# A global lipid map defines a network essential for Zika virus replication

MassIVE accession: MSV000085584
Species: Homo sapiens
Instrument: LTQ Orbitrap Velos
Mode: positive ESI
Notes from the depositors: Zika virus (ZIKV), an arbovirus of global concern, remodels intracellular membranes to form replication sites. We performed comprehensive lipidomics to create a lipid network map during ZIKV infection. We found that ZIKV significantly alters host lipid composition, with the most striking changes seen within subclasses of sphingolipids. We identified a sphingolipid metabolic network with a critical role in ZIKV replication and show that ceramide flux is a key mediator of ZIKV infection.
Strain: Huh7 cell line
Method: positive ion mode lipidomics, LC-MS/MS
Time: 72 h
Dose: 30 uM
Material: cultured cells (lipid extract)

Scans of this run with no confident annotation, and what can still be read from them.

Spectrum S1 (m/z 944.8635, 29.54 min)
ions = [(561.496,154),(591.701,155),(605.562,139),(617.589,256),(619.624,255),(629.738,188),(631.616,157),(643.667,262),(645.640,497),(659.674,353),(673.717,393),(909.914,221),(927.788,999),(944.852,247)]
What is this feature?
Tentative composition C60H114NO6+.

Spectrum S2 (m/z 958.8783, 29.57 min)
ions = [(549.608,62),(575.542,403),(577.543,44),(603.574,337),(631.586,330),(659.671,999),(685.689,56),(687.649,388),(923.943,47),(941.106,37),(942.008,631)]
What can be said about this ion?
Tentative composition C61H116NO6+.
Assigned peaks: 575.542 C38H71O3+; 603.574 C40H75O3+; 631.586 C38H79O6+; 659.671 C45H87O2+; 685.689 C47H89O2+; 687.649 C42H87O6+

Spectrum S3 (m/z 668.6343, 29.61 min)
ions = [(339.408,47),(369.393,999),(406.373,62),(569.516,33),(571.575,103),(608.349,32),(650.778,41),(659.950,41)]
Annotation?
Tentative composition C45H82NO2+. This scan alone may not settle the call.

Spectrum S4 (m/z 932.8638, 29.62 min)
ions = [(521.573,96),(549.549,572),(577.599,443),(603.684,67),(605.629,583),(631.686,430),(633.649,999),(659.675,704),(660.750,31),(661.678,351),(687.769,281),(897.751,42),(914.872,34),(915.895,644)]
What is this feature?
Tentative composition C59H114NO6+.

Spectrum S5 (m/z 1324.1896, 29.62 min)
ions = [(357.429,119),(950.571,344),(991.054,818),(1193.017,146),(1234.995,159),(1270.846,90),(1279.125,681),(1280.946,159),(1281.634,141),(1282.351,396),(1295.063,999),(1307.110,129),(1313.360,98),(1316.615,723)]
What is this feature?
Composition C90H156NaO4+; not identified further. This ion alone may not settle the call. Some main peaks are unassigned, so the spectrum may be mixed.

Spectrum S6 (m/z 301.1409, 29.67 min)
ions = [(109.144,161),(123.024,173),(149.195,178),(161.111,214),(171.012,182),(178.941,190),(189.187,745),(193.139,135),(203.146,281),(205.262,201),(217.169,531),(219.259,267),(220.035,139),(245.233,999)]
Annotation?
Tentative composition C16H22NaO4+. This scan alone may not settle the call. Some main peaks are unassigned, so the spectrum may be mixed.

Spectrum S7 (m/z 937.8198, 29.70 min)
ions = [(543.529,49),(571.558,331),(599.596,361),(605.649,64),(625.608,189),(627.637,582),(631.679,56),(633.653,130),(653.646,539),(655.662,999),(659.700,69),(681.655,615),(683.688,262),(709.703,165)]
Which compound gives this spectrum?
Tentative composition C59H110NaO6+.
Assigned peaks: 599.596 C38H79O4+; 631.679 C44H87O+; 633.653 C43H85O2+; 653.646 C42H85O4+; 655.662 C42H87O4+

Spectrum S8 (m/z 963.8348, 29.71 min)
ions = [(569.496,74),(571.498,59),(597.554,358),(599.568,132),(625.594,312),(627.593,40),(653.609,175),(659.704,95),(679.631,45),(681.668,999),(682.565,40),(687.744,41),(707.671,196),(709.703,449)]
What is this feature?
Tentative composition C61H112NaO6+. This scan alone may not settle the call.

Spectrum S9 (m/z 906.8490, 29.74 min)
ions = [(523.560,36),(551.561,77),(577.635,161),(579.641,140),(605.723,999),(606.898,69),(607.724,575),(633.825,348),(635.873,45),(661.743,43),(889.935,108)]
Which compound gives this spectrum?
Tentative composition C57H112NO6+.

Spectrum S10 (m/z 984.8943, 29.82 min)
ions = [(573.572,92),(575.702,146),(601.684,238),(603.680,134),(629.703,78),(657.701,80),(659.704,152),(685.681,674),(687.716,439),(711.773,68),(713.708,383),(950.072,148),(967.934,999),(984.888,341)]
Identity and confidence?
Tentative composition C63H118NO6+.

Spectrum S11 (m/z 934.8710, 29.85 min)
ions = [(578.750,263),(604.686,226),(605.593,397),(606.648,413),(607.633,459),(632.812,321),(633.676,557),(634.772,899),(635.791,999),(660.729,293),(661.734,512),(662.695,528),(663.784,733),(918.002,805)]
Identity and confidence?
Tentative composition C59H114NO6+. What was isolated is the M+2 isotope of that ion.

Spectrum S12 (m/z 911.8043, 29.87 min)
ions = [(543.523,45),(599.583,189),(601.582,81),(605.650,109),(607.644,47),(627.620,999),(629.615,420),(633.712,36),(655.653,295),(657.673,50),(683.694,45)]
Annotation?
Composition C57H108NaO6+; not identified further. This scan alone may not settle the call.

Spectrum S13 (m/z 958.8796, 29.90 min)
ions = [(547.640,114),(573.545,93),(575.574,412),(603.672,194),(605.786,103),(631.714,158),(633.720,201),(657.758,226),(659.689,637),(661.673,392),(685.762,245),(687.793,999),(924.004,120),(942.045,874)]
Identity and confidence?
Tentative composition C61H116NO6+.

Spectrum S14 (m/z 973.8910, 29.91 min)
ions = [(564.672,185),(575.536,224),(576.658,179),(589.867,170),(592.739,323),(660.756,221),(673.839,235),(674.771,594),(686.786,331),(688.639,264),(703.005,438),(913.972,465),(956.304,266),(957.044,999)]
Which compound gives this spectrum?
Tentative composition C61H117N2O6+. This ion alone may not settle the call.

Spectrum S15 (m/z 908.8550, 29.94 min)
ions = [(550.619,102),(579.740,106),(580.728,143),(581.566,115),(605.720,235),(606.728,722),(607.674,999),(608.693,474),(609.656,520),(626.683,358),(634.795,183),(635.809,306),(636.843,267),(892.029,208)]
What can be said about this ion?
Tentative composition C57H112NO6+. What was isolated is the M+2 isotope of that ion.

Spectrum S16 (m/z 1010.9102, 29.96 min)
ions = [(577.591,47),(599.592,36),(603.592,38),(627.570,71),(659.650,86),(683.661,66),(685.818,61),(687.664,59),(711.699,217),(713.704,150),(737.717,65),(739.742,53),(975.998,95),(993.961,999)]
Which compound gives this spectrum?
Tentative composition C65H120NO6+. Some main peaks are unassigned, so the spectrum may be mixed.

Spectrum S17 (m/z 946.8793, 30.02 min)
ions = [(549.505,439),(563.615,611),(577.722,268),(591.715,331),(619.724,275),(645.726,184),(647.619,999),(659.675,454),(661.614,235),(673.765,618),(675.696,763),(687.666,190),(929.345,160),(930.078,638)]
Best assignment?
Tentative composition C60H116NO6+.

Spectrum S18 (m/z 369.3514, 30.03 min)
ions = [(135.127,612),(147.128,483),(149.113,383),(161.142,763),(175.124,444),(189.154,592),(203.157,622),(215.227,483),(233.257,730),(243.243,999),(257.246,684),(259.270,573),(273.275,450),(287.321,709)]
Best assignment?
Composition C27H45+; not identified further. This scan alone may not settle the call. Some main peaks are unassigned, so the spectrum may be mixed.

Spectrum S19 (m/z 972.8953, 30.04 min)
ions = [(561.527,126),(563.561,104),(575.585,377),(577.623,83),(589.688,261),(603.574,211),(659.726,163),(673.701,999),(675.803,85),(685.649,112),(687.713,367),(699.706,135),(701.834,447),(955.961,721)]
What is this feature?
Tentative composition C62H118NO6+.

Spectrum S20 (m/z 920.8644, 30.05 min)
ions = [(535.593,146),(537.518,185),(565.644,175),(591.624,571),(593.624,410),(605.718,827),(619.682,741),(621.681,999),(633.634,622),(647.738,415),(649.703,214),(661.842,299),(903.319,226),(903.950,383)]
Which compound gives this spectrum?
Tentative composition C58H114NO6+.

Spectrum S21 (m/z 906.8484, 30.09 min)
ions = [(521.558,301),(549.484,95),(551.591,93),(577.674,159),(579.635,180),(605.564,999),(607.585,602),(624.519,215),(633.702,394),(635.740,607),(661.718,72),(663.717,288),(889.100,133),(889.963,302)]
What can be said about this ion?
Tentative composition C57H112NO6+.

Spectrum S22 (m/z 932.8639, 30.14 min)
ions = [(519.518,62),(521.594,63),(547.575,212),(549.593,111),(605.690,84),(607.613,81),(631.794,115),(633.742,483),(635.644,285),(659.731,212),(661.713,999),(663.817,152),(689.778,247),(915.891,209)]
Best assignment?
Tentative composition C59H114NO6+.

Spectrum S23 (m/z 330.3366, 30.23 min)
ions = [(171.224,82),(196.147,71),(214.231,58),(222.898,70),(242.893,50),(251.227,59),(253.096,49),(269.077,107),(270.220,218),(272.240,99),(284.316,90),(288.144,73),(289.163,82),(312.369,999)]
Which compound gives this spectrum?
Tentative composition C20H44NO2+.

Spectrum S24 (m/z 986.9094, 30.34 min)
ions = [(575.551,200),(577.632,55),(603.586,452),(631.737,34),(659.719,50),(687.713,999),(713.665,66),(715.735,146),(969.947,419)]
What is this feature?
Tentative composition C63H120NO6+.

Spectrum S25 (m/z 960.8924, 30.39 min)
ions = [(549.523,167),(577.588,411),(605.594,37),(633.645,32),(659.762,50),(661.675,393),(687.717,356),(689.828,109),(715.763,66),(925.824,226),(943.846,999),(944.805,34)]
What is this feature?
Tentative composition C61H118NO6+. This scan alone may not settle the call.

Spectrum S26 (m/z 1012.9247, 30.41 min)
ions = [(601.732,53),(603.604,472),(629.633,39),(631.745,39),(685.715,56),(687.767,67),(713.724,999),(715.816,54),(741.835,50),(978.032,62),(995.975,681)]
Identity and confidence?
Composition C65H122NO6+; not identified further. This scan alone may not settle the call.

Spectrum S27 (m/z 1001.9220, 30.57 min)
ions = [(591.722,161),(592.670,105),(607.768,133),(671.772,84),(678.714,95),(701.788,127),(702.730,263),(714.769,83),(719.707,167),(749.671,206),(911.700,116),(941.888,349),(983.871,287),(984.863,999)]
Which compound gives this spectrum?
Tentative composition C63H121N2O6+. This ion alone may not settle the call.

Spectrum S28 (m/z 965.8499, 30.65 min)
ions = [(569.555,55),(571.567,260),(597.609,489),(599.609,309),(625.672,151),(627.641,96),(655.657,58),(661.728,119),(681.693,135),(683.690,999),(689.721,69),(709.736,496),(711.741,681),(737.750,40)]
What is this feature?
Tentative composition C61H114NaO6+.
Assigned peaks: 571.567 C36H75O4+; 599.609 C40H80NaO+; 627.641 C42H84NaO+; 681.693 C48H89O+; 683.690 C44H91O4+; 689.721 C47H93O2+; 711.741 C50H95O+; 737.750 C50H98NaO+

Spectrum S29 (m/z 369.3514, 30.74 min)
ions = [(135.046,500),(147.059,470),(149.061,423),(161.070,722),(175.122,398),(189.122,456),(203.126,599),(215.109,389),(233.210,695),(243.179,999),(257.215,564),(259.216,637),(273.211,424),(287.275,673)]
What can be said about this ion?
Composition C27H45+; not identified further. This scan alone may not settle the call. Some main peaks are unassigned, so the spectrum may be mixed.
